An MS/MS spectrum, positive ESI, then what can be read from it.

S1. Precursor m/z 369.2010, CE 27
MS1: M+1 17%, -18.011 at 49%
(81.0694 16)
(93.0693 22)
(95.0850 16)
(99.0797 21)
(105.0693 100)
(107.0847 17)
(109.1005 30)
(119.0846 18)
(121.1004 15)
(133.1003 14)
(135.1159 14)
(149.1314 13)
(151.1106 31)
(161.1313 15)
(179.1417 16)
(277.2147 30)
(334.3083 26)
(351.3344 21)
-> Formula candidates: C18H29N2O6+ 0.24. Low-mass fragments fit 135.1159 C10H15+, 133.1003 C10H13+, 121.1004 C9H13+, 119.0846 C9H11+, 109.1005 C8H13+, 107.0847 C8H11+, 105.0693 C8H9+, 95.0850 C7H11+, 93.0693 C7H9+, 81.0694 C6H9+. Eluted at 1.1 min.

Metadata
Organism: Helicoverpa armigera
Acquired on: Thermo Fusion Tribrid Orbitrap
Run details: time: mid response (12-24 h); material: whole larvae; medium: artificial diet; treatment: artificial diet with rCanPI-7 protease inhibitor; method: positive mode; chromatography: Reversed phase; ACQUITY UPLC HSS T3 (100 x 2.1mm,1.8um)
Dataset: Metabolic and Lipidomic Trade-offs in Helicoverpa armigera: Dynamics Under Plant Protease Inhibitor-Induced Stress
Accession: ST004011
